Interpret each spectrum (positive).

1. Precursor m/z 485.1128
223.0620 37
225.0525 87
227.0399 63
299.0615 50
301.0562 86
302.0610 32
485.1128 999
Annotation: Reads as siloxane background ion. A better scan would help confirm this. Eluted at 495 s.

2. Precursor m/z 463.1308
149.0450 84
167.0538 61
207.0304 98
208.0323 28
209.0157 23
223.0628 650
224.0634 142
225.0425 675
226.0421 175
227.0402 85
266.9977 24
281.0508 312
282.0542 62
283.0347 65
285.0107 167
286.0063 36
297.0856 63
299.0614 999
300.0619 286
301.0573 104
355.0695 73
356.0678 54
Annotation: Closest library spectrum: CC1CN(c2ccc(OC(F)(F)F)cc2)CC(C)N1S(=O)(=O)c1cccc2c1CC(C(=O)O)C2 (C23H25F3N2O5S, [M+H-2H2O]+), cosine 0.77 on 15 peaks; too weak to name it. No formula scored well. Eluted at 497 s.

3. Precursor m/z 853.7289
573.4792 40
575.5005 102
576.5109 64
577.5236 45
597.4822 52 C37H66NaO4+
853.7289 999 C53H98NaO6+ precursor
Annotation: Ion formula probably C53H98NaO6+. A better scan would help confirm this. Eluted at 619 s.

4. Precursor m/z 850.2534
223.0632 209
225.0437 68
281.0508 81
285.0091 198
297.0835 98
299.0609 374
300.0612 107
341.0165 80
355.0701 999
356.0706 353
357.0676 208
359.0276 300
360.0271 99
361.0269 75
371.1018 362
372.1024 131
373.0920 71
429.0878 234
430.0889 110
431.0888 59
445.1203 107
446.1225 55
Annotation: Reads as siloxane background ion. Eluted at 657 s.

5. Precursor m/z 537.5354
281.2959 143 C18H37N2+
282.2785 999 C18H36NO+
283.2817 209
284.2869 28
299.3049 224 C18H39N2O+
300.3096 41
537.5298 27 C34H69N2O2+ precursor
Annotation: [M+H]+ of C34H68N2O2; a weak lead is N-[2-(hexadecanoylamino)ethyl]hexadecanamide, CCCCCCCCCCCCCCCC(=O)NCCNC(=O)CCCCCCCCCCCCCCC or something close to it. Eluted at 716 s.
Chance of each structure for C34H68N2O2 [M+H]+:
  N-[2-(hexadecanoylamino)ethyl]hexadecanamide, CCCCCCCCCCCCCCCC(=O)NCCNC(=O)CCCCCCCCCCCCCCC, p=68%
  none of these, p=32%

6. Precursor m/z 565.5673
158.9656 41
281.2971 156
282.2786 999 C18H36NO+
283.2803 204
299.3038 235 C18H39N2O+
300.3081 82
309.3216 104
310.3099 963 C20H40NO+
311.3140 228
327.3400 218
328.3399 67
563.3698 47
565.5715 73 C36H73N2O2+ precursor
Annotation: Ion formula probably C36H73N2O2+. This spectrum alone may not be enough to confirm it. Eluted at 782 s.
Chance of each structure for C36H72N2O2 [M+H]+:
  N-[2-(hexadecanoylamino)ethyl]octadecanamide, CCCCCCCCCCCCCCCCCC(=O)NCCNC(=O)CCCCCCCCCCCCCCC, p=11%
  CCCCCCCCCCCCCCCC(=O)NCCN(CC)C(=O)CCCCCCCCCCCCCCC (in silico), p=5%
  none of these, p=84%

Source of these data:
Instrument: maXis
Run type: blank
Method: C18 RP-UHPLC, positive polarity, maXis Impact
Study: GFOP - Food - Plate18 fermentedLQ
Tags: Global FoodOmics, GFOP, food, fermented, liquid, beverage
Accession: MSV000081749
